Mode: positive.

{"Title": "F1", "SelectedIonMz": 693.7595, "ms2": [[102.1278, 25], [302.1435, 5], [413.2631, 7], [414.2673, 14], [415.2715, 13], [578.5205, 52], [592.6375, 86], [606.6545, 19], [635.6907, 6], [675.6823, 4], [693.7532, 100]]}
Reads as inorganic or metal-containing ion. A better scan would help confirm this. Confidence 0.77. RT = 9.6 min

{"Title": "F2", "SelectedIonMz": 454.4984, "ms2": [[216.2306, 1], [282.3148, 10, "C19H40N+"], [283.3217, 2], [284.3299, 6, "C19H42N+"], [300.3255, 14, "C19H42NO+"], [410.4756, 1], [413.2669, 5], [454.4972, 100, "C30H64NO+ (precursor)"]]}
C30H64NO+; most likely C30H64NO as [M]+. No structure assigned. Confidence 0.78. RT = 9.7 min

{"Title": "F3", "SelectedIonMz": 478.3888, "ms2": [[88.1130, 100, "C5H14N+"], [478.3889, 82, "C29H52NO4+ (precursor)"]]}
Tentative composition C29H52NO4+. Likely class: Steroids and steroid derivatives. Confidence 0.71. RT = 9.7 min

{"Title": "F4", "SelectedIonMz": 492.5487, "ms2": [[102.1281, 27, "C6H16N+"], [284.3369, 1], [492.5517, 100, "C34H70N+ (precursor)"]]}
Tentative composition C34H70N+. A better scan would help confirm this. Confidence 0.88. RT = 9.7 min.
Possible structures for C34H69N [M+H]+ (probability): CCCCCCCCCC(CCCCCCCC1CC1CCCCCCCC)N(C)CCC(C)C 0.16 | other 0.84

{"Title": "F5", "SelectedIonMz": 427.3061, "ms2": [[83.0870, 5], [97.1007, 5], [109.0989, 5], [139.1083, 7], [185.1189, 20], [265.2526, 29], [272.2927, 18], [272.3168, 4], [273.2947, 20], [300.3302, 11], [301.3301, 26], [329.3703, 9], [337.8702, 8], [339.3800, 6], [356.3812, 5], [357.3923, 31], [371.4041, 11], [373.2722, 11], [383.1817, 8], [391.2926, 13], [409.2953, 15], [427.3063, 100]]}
Tentative composition C24H43O6+. RT = 9.7 min

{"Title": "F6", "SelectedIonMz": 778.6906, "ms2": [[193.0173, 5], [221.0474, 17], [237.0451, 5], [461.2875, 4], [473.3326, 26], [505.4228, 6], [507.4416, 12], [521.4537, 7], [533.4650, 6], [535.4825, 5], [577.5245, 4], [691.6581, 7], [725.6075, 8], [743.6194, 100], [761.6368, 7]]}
The ion is C48H92NO6+. A better scan would help confirm this. RT = 9.7 min

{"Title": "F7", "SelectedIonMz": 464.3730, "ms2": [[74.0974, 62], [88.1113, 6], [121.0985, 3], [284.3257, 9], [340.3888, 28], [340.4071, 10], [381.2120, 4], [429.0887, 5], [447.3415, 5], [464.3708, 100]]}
Tentative composition C28H50NO4+. A better scan would help confirm this. RT = 9.8 min

{"Title": "F8", "SelectedIonMz": 1066.9142, "ms2": [[427.3058, 5, "C24H43O6+"], [620.5992, 3, "C40H78NO3+"], [622.6136, 27, "C40H80NO3+"], [638.6097, 3, "C40H80NO4+"], [640.6232, 66, "C40H82NO4+"], [648.6290, 4, "C42H82NO3+"], [666.6390, 9, "C42H84NO4+"], [1031.9062, 5], [1048.9055, 32, "C64H122NO9+ (H2O lost)"], [1049.9185, 4], [1066.9200, 100, "C64H124NO10+ (precursor)"]]}
[M+H]+ of C64H123NO10; a weak lead is CCCCCCCCCCCC=CC(O)C(COC1OC(CO)C(O)C(O)C1OC(=O)CCCCCCCCCCCCCCC)NC(=O)C(O)CCCCCCCCCCCCCCCCCCCCCCCC or something close to it. Likely class: Sphingolipids. Confidence 0.52. RT = 9.8 min

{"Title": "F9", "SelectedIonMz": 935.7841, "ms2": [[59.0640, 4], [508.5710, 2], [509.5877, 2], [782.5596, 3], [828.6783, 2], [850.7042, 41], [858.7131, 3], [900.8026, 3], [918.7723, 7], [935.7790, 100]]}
Tentative composition C59H103N2O6+. Another ion of the same compound would help confirm this. Confidence 0.63. RT = 9.9 min

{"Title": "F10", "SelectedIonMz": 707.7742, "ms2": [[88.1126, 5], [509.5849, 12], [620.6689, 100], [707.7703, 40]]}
Small ions: 88.1126 C5H14N+. Ranked ion formulas (unconfirmed): C47H99N2O+ (score 0.44, explains 72%). RT = 9.9 min

{"Title": "F11", "SelectedIonMz": 1050.9236, "ms2": [[606.6174, 16, "C40H80NO2+"], [624.6285, 39, "C40H82NO3+"], [631.6204, 2], [632.6303, 6, "C42H82NO2+"], [650.6420, 11, "C42H84NO3+"], [652.6564, 2, "C42H86NO3+"], [1032.9110, 12, "C64H122NO8+ (H2O lost)"], [1050.9254, 100, "C64H124NO9+ (precursor)"]]}
C64H124NO9+; most likely C64H123NO9 as [M+H]+. No structure assigned. A better scan would help confirm this. Confidence 0.87. RT = 10.0 min.
Possible structures for C64H123NO9 [M+H]+ (probability): CCCCCCCCCCCCCC=CC(O)C(COC1OC(CO)C(O)C(O)C1OC(=O)CCCCCCCCCCCCCCC)NC(=O)CCCCCCCCCCCCCCCCCCCCCCC (in silico) 0.14 | CCCCCCCCCCCCCC=CC(O)C(COC1OC(COC(=O)CCCCCCCCCCCCCCC)C(O)C(O)C1O)NC(=O)CCCCCCCCCCCCCCCCCCCCCCC (in silico) 0.05 | other 0.81

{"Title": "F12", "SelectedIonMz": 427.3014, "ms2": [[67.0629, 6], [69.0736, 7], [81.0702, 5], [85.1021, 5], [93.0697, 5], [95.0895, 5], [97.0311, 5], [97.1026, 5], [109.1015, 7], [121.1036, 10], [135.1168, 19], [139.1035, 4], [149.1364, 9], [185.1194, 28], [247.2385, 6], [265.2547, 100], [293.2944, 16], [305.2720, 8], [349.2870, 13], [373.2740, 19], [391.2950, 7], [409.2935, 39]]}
Small ions: 135.1168 C10H15+, 109.1015 C8H13+, 85.1021 C6H13+, 81.0702 C6H9+. RT = 10.0 min

{"Title": "F13", "SelectedIonMz": 1092.9369, "ms2": [[630.6176, 14, "C42H80NO2+"], [648.6285, 15, "C42H82NO3+"], [1074.9259, 100, "C66H124NO9+ (H2O lost)"], [1092.9354, 33, "C66H126NO10+ (precursor)"]]}
C66H126NO10+; most likely C66H125NO10 as [M+H]+. No structure assigned. Likely class: Sphingolipids. Confidence 0.99. RT = 10.0 min.
Possible structures for C66H125NO10 [M+H]+ (probability): CCCCCCC=CCCCCCCCCCC(=O)OC1C(OCC(NC(=O)C(O)CCCCCCCCCCCCCCCCCCCCCC)C(O)C=CCCCCCCCCCCCCC)OC(CO)C(O)C1O 0.15 | other 0.85

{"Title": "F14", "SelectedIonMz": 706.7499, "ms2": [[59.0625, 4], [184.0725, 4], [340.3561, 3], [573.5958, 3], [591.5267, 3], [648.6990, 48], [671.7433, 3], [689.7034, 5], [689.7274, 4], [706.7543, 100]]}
Ranked ion formulas (unconfirmed): C46H96N3O+ (score 0.24, explains 43%). RT = 10.2 min

{"Title": "F15", "SelectedIonMz": 939.8118, "ms2": [[59.0632, 4], [548.6135, 4, "C38H78N+"], [549.6157, 5], [854.7247, 43, "C54H96NO6+ (C5H11N lost)"], [939.8116, 100, "C59H107N2O6+ (precursor)"]]}
Tentative composition C59H107N2O6+. Another ion of the same compound would help confirm this. Confidence 0.79. RT = 10.3 min

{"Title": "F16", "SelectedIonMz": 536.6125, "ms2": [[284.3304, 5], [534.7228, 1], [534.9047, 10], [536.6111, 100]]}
Tentative composition C37H78N+. RT = 10.3 min

{"Title": "F17", "SelectedIonMz": 510.5583, "ms2": [[272.2948, 49, "C17H38NO+"], [300.3257, 13, "C19H42NO+"], [338.3797, 5, "C23H48N+"], [340.3941, 9, "C23H50N+"], [356.3881, 9, "C23H50NO+"], [510.5619, 100, "C34H72NO+ (precursor)"]]}
C34H72NO+; most likely C34H72NO as [M]+. No structure assigned. Confidence 0.76. RT = 10.4 min.
Possible structures for C34H72NO [M]+ (probability): CCCCCCCCCCCCCCCCC[N+](CCO)(CCCC)CCCCCCCCCCC (in silico) 0.14 | other 0.86

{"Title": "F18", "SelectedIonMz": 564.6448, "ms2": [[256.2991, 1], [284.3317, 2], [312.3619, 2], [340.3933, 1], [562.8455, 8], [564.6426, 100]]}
Tentative composition C39H82N+. RT = 10.7 min

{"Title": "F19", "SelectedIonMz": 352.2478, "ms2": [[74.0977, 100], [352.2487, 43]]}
The ion is C20H34NO4+. A better scan would help confirm this. RT = 11.2 min

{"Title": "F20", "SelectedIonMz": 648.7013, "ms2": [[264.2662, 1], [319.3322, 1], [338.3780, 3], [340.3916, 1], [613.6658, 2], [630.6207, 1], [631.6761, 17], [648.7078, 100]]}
Losses from the precursor: NH3 to 631.6761. Ranked ion formulas (unconfirmed): C44H90NO+ (score 0.84, explains 56%). Assuming C44H90NO+: fragment formulas: 631.6761 C44H87O+, 613.6658 C44H85+, 338.3780 C23H48N+. RT = 11.3 min

{"Title": "F21", "SelectedIonMz": 691.4173, "ms2": [[301.1408, 31, "C16H22NaO4+"], [413.2663, 100], [691.4183, 34, "C40H60NaO8+ (precursor)"]]}
Tentative composition C40H60NaO8+. A better scan would help confirm this. Confidence 0.88. RT = 11.4 min

{"Title": "F22", "SelectedIonMz": 788.6127, "ms2": [[184.0728, 12, "C5H15NO4P+"], [603.5324, 16, "C39H71O4+"], [788.6152, 100, "C44H87NO8P+ (precursor)"]]}
C44H87NO8P+; most likely C44H86NO8P as [M+H]+. No structure assigned. Confidence 0.78. RT = 11.5 min

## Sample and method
Source: Mus musculus
Sample metadata: strain: C57BL/6; time: 24 weeks of age; treatment: control diet; material: dorsal root ganglia
Title: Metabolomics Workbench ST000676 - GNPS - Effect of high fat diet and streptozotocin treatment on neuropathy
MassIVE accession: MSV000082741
